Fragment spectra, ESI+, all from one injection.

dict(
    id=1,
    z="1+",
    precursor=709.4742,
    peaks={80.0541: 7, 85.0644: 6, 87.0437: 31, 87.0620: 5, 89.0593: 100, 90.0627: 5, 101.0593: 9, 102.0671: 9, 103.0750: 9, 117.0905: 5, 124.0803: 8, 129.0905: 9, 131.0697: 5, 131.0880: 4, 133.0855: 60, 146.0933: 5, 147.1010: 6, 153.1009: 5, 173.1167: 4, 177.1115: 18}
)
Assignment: Small ions: 147.1010 C7H15O3+, 133.0855 C6H13O3+, 129.0905 C7H13O2+, 103.0750 C5H11O2+, 101.0593 C5H9O2+, 89.0593 C4H9O2+, 87.0437 C4H7O2+, 85.0644 C5H9O+. Commonly read as 133.0855 (polyethylene glycol unit), 89.0593 (polyethylene glycol unit), though other structures fit. It comes off at 1653 s.

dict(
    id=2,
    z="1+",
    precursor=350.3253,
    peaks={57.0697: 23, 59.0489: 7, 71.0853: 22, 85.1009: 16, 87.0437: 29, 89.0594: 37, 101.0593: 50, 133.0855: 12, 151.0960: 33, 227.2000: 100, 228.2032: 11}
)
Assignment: Likely formula C19H40O4 ([M+NH4]+, ion C19H44NO4+). Estimated probability 0.88. It comes off at 1660 s.
Possible structures for C19H40O4 [M+NH4]+ (probability): 2-[2-(2-tridecoxyethoxy)ethoxy]ethanol, CCCCCCCCCCCCCOCCOCCOCCO (45%); 2-[2-[2-(11-methyldodecoxy)ethoxy]ethoxy]ethanol, CC(C)CCCCCCCCCCOCCOCCOCCO (5%); other (50%)
Annotated peaks: m/z 57.0697 C4H9+; m/z 59.0489 C3H7O+; m/z 71.0853 C5H11+; m/z 85.1009 C6H13+; m/z 87.0437 C4H7O2+; m/z 101.0593 C5H9O2+; m/z 151.0960 C6H15O4+

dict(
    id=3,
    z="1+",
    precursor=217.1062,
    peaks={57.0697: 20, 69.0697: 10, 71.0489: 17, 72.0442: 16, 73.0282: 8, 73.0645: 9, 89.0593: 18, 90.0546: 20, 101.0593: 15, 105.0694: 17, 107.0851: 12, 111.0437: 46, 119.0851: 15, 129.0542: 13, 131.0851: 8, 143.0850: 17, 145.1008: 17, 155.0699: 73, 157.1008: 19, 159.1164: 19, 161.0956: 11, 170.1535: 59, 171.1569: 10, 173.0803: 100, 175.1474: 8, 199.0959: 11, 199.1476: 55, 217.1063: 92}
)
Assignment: [M+H]+ of C10H16O5; a weak lead is Lactone G (AA-DEG), O=C1CCCCC(=O)OCCOCCO1 or something close to it. Estimated probability 0.53. It comes off at 1647 s.
Possible structures for C10H16O5 [M+H]+ (probability): Lactone G (AA-DEG), O=C1CCCCC(=O)OCCOCCO1 (25%); other (75%)
Annotated peaks: m/z 57.0697 C4H9+; m/z 69.0697 C5H9+; m/z 71.0489 C4H7O+; m/z 73.0282 C3H5O2+; m/z 73.0645 C4H9O+; m/z 89.0593 C4H9O2+; m/z 101.0593 C5H9O2+; m/z 105.0694 C8H9+; m/z 107.0851 C8H11+; m/z 111.0437 C6H7O2+; m/z 119.0851 C9H11+ (loss of CH6O5); m/z 129.0542 C6H9O3+ (loss of C4H8O2); m/z 155.0699 C8H11O3+ (loss of C2H6O2); m/z 173.0803 C8H13O4+ (loss of C2H4O); m/z 199.0959 C10H15O4+ (loss of H2O); m/z 217.1063 precursor

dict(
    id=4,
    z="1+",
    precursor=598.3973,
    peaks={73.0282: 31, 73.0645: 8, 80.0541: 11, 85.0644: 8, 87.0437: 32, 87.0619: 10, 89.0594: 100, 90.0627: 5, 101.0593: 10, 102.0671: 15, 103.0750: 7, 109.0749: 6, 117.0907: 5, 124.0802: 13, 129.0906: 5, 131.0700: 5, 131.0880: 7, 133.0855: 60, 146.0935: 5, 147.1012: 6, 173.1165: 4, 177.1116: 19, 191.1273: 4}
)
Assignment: Small ions: 147.1012 C7H15O3+, 133.0855 C6H13O3+, 103.0750 C5H11O2+, 101.0593 C5H9O2+, 89.0594 C4H9O2+, 87.0437 C4H7O2+, 85.0644 C5H9O+, 73.0645 C4H9O+, 73.0282 C3H5O2+. Commonly read as 133.0855 (polyethylene glycol unit), 89.0594 (polyethylene glycol unit), though other structures fit. It comes off at 1653 s.

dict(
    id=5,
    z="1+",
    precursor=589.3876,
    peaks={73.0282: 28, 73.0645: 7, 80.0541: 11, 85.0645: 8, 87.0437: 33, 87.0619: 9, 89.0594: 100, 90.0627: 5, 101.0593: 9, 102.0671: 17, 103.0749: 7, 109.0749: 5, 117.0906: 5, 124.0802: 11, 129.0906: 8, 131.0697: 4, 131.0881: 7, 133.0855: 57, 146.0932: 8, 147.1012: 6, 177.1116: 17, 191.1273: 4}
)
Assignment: Small ions: 147.1012 C7H15O3+, 133.0855 C6H13O3+, 129.0906 C7H13O2+, 117.0906 C6H13O2+, 103.0749 C5H11O2+, 101.0593 C5H9O2+, 89.0594 C4H9O2+, 87.0437 C4H7O2+, 85.0645 C5H9O+, 73.0645 C4H9O+, 73.0282 C3H5O2+. Commonly read as 133.0855 (polyethylene glycol unit), 89.0594 (polyethylene glycol unit), though other structures fit. It comes off at 1655 s.

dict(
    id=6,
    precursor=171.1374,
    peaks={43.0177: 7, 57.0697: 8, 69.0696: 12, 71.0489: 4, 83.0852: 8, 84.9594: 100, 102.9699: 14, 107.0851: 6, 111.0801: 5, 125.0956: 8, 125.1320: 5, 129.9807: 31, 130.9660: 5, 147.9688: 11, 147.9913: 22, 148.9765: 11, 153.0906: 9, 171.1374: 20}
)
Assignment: Likely formula C10H18O2 ([M+H]+, ion C10H19O2+). Some main peaks are unassigned, so the spectrum may be mixed. It comes off at 1660 s.

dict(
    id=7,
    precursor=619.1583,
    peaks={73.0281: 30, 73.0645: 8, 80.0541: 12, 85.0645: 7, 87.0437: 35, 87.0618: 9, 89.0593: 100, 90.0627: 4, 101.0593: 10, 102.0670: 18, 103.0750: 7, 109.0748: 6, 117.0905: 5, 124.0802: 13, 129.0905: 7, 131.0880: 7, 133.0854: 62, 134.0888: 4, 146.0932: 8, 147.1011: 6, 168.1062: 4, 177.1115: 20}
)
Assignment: Tentative formulas, best first: C36H27O10+, score 0.21. Small ions: 147.1011 C7H15O3+, 133.0854 C6H13O3+, 129.0905 C7H13O2+, 103.0750 C5H11O2+, 101.0593 C5H9O2+, 89.0593 C4H9O2+, 87.0437 C4H7O2+, 85.0645 C5H9O+, 73.0645 C4H9O+, 73.0281 C3H5O2+. Commonly read as 133.0854 (polyethylene glycol unit), 89.0593 (polyethylene glycol unit), though other structures fit. It comes off at 1651 s.

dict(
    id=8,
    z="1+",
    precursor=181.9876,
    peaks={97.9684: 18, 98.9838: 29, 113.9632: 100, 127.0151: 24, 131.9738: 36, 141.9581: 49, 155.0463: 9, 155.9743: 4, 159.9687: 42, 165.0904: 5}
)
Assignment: Likely inorganic or metal-containing ion. Estimated probability 0.80. It comes off at 1652 s.

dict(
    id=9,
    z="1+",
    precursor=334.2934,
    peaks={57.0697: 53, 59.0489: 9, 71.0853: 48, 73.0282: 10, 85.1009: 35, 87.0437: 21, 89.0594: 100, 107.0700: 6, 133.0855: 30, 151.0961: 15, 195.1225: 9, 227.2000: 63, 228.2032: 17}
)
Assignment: Ion formula probably C18H40NO4+. Estimated probability 0.59. It comes off at 1659 s.
Possible structures for C18H36O4 [M+NH4]+ (probability): 2-[2-(2-dodec-1-enoxyethoxy)ethoxy]ethanol, CCCCCCCCCCC=COCCOCCOCCO (25%); other (75%)
Annotated peaks: m/z 57.0697 C4H9+; m/z 59.0489 C3H7O+; m/z 71.0853 C5H11+; m/z 73.0282 C3H5O2+; m/z 85.1009 C6H13+; m/z 87.0437 C4H7O2+; m/z 107.0700 C4H11O3+; m/z 151.0961 C6H15O4+

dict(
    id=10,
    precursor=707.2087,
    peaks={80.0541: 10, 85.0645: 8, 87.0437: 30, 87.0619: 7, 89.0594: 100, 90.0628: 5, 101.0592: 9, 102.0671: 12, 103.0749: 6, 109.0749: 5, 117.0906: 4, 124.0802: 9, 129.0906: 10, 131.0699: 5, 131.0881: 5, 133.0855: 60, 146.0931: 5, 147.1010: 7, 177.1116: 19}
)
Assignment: Tentative formulas, best first: C40H35O12+, score 0.43. Small ions: 147.1010 C7H15O3+, 133.0855 C6H13O3+, 131.0699 C6H11O3+, 129.0906 C7H13O2+, 103.0749 C5H11O2+, 101.0592 C5H9O2+, 89.0594 C4H9O2+, 87.0437 C4H7O2+, 85.0645 C5H9O+. Commonly read as 133.0855 (polyethylene glycol unit), 89.0594 (polyethylene glycol unit), though other structures fit. It comes off at 1652 s.

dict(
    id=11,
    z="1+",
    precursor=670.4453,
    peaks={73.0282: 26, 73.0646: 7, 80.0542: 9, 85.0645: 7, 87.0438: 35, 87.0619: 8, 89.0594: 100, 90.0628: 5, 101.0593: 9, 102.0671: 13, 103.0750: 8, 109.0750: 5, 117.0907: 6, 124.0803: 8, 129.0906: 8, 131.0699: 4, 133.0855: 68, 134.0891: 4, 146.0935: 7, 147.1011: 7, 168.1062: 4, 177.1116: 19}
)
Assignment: Small ions: 147.1011 C7H15O3+, 133.0855 C6H13O3+, 129.0906 C7H13O2+, 117.0907 C6H13O2+, 103.0750 C5H11O2+, 101.0593 C5H9O2+, 89.0594 C4H9O2+, 87.0438 C4H7O2+, 85.0645 C5H9O+, 73.0646 C4H9O+, 73.0282 C3H5O2+. Commonly read as 133.0855 (polyethylene glycol unit), 89.0594 (polyethylene glycol unit), though other structures fit. It comes off at 1658 s.

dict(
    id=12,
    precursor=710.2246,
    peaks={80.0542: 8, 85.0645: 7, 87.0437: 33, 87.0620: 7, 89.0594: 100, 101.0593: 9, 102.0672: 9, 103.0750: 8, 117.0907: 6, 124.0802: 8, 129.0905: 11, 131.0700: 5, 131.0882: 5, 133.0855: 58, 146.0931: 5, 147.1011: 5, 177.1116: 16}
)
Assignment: Tentative formulas, best first: C32H40NO17+, score 0.19. Small ions: 147.1011 C7H15O3+, 133.0855 C6H13O3+, 129.0905 C7H13O2+, 117.0907 C6H13O2+, 103.0750 C5H11O2+, 101.0593 C5H9O2+, 89.0594 C4H9O2+, 87.0437 C4H7O2+, 85.0645 C5H9O+. Commonly read as 133.0855 (polyethylene glycol unit), 89.0594 (polyethylene glycol unit), though other structures fit. It comes off at 1655 s.

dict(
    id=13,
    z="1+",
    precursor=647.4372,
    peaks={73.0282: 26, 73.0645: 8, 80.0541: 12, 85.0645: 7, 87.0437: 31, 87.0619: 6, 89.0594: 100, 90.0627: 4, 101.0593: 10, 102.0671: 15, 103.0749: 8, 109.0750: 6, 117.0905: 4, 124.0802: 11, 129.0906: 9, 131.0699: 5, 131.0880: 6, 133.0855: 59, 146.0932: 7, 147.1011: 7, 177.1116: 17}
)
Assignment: Small ions: 147.1011 C7H15O3+, 133.0855 C6H13O3+, 129.0906 C7H13O2+, 103.0749 C5H11O2+, 101.0593 C5H9O2+, 89.0594 C4H9O2+, 87.0437 C4H7O2+, 85.0645 C5H9O+, 73.0645 C4H9O+, 73.0282 C3H5O2+. Commonly read as 133.0855 (polyethylene glycol unit), 89.0594 (polyethylene glycol unit), though other structures fit. It comes off at 1655 s.

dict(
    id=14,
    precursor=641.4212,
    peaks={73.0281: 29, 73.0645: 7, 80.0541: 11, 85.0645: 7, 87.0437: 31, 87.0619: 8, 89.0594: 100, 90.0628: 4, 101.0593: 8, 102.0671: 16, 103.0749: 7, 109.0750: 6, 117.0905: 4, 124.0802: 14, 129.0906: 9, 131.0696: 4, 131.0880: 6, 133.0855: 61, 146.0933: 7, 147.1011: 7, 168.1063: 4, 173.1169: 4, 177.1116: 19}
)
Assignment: Tentative formulas, best first: C33H62NaO10+, score 0.15. Small ions: 147.1011 C7H15O3+, 133.0855 C6H13O3+, 129.0906 C7H13O2+, 103.0749 C5H11O2+, 101.0593 C5H9O2+, 89.0594 C4H9O2+, 87.0437 C4H7O2+, 85.0645 C5H9O+, 73.0645 C4H9O+, 73.0281 C3H5O2+. Commonly read as 133.0855 (polyethylene glycol unit), 89.0594 (polyethylene glycol unit), though other structures fit. It comes off at 1654 s.

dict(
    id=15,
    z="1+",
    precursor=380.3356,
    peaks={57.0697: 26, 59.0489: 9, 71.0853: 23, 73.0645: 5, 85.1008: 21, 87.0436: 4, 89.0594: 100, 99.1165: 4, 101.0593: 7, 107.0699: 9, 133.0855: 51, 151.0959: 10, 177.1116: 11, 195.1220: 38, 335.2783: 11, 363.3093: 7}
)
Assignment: Likely 3,6,9,12-Tetraoxatetracosan-1-ol, CCCCCCCCCCCCOCCOCCOCCOCCO or a close isomer (C20H42O5, [M+NH4]+). Estimated probability 0.79. It comes off at 1657 s.
Possible structures for C20H42O5 [M+NH4]+ (probability): 3,6,9,12-Tetraoxatetracosan-1-ol, CCCCCCCCCCCCOCCOCCOCCOCCO (79%); 2-[2-[2-[2-(5-methylundecoxy)ethoxy]ethoxy]ethoxy]ethanol, CCCCCCC(C)CCCCOCCOCCOCCOCCO (5%); other (16%)
Annotated peaks: m/z 57.0697 C4H9+; m/z 59.0489 C3H7O+; m/z 71.0853 C5H11+; m/z 73.0645 C4H9O+; m/z 85.1008 C6H13+; m/z 87.0436 C4H7O2+; m/z 99.1165 C7H15+; m/z 101.0593 C5H9O2+; m/z 107.0699 C4H11O3+; m/z 151.0959 C6H15O4+; m/z 195.1220 C8H19O5+; m/z 335.2783 C18H39O5+ (loss of C2H7N); m/z 363.3093 C20H43O5+ (loss of NH3)

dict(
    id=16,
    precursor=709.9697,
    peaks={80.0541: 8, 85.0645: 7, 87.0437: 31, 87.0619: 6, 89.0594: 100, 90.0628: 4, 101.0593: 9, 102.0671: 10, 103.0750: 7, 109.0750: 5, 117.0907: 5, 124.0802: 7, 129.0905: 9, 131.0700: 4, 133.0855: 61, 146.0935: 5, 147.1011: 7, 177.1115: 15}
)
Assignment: Small ions: 147.1011 C7H15O3+, 133.0855 C6H13O3+, 129.0905 C7H13O2+, 117.0907 C6H13O2+, 103.0750 C5H11O2+, 101.0593 C5H9O2+, 89.0594 C4H9O2+, 87.0437 C4H7O2+, 85.0645 C5H9O+. Commonly read as 133.0855 (polyethylene glycol unit), 89.0594 (polyethylene glycol unit), though other structures fit. It comes off at 1654 s.

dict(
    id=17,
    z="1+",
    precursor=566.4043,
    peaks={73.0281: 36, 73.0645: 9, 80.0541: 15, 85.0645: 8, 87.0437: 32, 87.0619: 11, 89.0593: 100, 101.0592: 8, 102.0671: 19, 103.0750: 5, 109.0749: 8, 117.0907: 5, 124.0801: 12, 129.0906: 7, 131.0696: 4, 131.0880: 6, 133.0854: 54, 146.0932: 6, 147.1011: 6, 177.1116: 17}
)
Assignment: Tentative formulas, best first: C32H56NO7+, score 0.19. Small ions: 147.1011 C7H15O3+, 133.0854 C6H13O3+, 129.0906 C7H13O2+, 117.0907 C6H13O2+, 101.0592 C5H9O2+, 89.0593 C4H9O2+, 87.0437 C4H7O2+, 85.0645 C5H9O+, 73.0645 C4H9O+, 73.0281 C3H5O2+. Commonly read as 133.0854 (polyethylene glycol unit), 89.0593 (polyethylene glycol unit), though other structures fit. It comes off at 1653 s.

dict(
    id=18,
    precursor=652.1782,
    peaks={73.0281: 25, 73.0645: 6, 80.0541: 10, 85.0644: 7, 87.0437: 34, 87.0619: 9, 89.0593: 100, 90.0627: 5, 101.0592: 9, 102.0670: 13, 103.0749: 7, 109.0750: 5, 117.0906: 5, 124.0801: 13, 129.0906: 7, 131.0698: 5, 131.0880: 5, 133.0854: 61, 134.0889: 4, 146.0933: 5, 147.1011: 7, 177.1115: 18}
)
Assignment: Tentative formulas, best first: C36H30NO11+, score 0.32. Small ions: 147.1011 C7H15O3+, 133.0854 C6H13O3+, 129.0906 C7H13O2+, 103.0749 C5H11O2+, 101.0592 C5H9O2+, 89.0593 C4H9O2+, 87.0437 C4H7O2+, 85.0644 C5H9O+, 73.0645 C4H9O+, 73.0281 C3H5O2+. Commonly read as 133.0854 (polyethylene glycol unit), 89.0593 (polyethylene glycol unit), though other structures fit. It comes off at 1651 s.

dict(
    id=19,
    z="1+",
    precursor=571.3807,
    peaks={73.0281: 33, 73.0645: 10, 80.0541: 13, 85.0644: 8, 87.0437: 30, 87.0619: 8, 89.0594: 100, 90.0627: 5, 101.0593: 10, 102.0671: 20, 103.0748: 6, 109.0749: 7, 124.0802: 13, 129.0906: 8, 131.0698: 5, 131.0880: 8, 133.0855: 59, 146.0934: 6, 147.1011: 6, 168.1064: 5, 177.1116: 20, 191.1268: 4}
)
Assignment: Tentative formulas, best first: C31H55O9+, score 0.21. Small ions: 147.1011 C7H15O3+, 133.0855 C6H13O3+, 131.0698 C6H11O3+, 129.0906 C7H13O2+, 103.0748 C5H11O2+, 101.0593 C5H9O2+, 89.0594 C4H9O2+, 87.0437 C4H7O2+, 85.0644 C5H9O+, 73.0645 C4H9O+, 73.0281 C3H5O2+. Commonly read as 133.0855 (polyethylene glycol unit), 89.0594 (polyethylene glycol unit), though other structures fit. It comes off at 1654 s.

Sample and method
Source: Archangium primigenium
MS platform: Orbitrap Fusion
Method: Orbitrap Fusion
Study: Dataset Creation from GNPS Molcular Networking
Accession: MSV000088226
